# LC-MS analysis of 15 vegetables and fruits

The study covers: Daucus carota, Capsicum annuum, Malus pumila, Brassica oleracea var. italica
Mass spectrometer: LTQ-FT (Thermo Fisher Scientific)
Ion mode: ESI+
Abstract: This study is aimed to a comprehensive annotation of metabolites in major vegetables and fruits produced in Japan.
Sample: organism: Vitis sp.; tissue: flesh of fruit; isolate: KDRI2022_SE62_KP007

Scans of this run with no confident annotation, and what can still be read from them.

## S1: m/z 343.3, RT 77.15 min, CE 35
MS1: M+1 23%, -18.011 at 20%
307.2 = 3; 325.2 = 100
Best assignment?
Ion formula probably C20H39O2S+. This spectrum alone may not be enough to confirm it.

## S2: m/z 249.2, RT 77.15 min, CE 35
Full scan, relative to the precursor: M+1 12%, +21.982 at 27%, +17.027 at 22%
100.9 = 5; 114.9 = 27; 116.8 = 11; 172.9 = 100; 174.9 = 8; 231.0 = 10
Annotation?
Ion formula probably C13H29O4+. This spectrum alone may not be enough to confirm it.

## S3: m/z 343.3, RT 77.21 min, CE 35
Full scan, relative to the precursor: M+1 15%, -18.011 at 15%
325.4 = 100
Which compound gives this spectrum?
Ion formula probably C20H39O2S+. This spectrum alone may not be enough to confirm it.

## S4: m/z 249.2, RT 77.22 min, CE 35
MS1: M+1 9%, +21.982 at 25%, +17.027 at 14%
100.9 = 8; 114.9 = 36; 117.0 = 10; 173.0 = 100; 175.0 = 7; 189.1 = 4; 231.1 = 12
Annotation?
Ion formula probably C13H29O4+. This spectrum alone may not be enough to confirm it.

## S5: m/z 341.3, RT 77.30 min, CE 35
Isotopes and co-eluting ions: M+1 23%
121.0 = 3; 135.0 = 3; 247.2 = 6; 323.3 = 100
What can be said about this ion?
Ion formula probably C23H33O2+. This spectrum alone may not be enough to confirm it.

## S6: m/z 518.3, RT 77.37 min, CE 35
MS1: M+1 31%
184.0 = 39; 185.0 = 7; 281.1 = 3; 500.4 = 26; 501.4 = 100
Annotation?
Ion formula probably C24H50NNaO7P+. This spectrum alone may not be enough to confirm it.

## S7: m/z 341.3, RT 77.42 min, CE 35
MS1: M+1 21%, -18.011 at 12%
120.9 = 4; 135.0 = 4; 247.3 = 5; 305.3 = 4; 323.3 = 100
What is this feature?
Ion formula probably C23H33O2+. This spectrum alone may not be enough to confirm it.

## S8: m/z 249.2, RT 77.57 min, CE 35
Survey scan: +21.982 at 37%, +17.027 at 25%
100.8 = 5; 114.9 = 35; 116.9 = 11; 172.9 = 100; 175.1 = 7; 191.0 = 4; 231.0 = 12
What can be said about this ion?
Ion formula probably C13H29O4+. This spectrum alone may not be enough to confirm it.

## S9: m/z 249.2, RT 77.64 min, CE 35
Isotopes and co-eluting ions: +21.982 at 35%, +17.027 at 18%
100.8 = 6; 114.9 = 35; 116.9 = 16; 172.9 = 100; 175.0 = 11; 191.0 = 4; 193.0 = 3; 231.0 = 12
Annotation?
Ion formula probably C13H29O4+. This spectrum alone may not be enough to confirm it.

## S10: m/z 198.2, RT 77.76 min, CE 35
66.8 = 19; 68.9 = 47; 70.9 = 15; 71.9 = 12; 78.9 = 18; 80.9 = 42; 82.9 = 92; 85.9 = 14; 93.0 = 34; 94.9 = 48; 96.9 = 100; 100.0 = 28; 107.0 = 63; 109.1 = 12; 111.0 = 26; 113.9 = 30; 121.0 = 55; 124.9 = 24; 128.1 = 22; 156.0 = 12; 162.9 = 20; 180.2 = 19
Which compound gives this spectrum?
Ion formula probably C12H24NO+. This spectrum alone may not be enough to confirm it.

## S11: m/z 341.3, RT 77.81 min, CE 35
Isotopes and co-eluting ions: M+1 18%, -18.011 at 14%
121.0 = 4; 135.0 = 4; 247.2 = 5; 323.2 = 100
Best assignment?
Ion formula probably C23H33O2+. This spectrum alone may not be enough to confirm it.

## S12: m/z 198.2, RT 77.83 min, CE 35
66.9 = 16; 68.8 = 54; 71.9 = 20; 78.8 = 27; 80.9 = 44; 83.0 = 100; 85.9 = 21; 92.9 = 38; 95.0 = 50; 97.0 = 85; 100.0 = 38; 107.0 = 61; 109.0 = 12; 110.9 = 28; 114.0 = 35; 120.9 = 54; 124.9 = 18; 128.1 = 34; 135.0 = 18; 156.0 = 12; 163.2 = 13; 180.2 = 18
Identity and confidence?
Ion formula probably C12H24NO+. This spectrum alone may not be enough to confirm it.

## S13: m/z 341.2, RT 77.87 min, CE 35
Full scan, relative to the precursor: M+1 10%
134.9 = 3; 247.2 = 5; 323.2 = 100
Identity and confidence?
Ion formula probably C23H33O2+. This spectrum alone may not be enough to confirm it.

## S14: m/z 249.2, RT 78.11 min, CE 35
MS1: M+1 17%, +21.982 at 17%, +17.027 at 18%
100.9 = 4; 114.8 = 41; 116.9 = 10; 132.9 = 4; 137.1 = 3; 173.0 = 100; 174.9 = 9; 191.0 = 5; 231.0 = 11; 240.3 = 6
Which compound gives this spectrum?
Ion formula probably C13H29O4+. This spectrum alone may not be enough to confirm it.

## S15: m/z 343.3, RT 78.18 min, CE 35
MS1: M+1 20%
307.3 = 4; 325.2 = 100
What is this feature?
Ion formula probably C20H39O2S+. This spectrum alone may not be enough to confirm it.

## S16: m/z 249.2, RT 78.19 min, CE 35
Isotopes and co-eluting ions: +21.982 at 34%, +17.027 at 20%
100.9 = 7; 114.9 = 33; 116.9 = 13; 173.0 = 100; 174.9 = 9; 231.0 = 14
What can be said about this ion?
Ion formula probably C13H29O4+. This spectrum alone may not be enough to confirm it.

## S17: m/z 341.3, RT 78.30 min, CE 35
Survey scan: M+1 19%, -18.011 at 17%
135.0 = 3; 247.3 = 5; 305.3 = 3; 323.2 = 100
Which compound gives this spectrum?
Ion formula probably C23H33O2+. This spectrum alone may not be enough to confirm it.

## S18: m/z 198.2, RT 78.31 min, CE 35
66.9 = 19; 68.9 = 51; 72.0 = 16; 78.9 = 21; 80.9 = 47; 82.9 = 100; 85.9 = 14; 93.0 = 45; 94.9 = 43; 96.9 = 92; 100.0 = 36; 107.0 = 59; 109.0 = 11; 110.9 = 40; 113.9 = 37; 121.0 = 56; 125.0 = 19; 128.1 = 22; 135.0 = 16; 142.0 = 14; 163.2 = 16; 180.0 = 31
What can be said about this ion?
Ion formula probably C12H24NO+. This spectrum alone may not be enough to confirm it.

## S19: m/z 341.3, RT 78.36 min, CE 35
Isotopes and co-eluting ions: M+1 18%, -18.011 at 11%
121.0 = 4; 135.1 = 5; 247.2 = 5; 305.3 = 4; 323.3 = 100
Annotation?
Ion formula probably C23H33O2+. This spectrum alone may not be enough to confirm it.

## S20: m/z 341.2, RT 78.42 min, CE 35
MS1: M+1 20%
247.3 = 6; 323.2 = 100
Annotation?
Ion formula probably C23H33O2+. This spectrum alone may not be enough to confirm it.

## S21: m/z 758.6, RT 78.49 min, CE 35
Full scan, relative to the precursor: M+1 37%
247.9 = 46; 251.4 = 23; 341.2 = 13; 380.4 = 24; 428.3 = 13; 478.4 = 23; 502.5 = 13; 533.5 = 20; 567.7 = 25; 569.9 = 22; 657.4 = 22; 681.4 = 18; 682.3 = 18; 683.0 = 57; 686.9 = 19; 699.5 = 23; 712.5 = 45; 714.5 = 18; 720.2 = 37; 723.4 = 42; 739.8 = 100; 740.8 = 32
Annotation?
Ion formula probably C42H81NO8P+. This spectrum alone may not be enough to confirm it.

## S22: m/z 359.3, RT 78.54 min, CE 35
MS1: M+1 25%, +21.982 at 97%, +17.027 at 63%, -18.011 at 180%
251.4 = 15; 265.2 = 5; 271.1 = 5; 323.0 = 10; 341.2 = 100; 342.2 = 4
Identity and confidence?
Ion formula probably C23H35O3+. This spectrum alone may not be enough to confirm it.
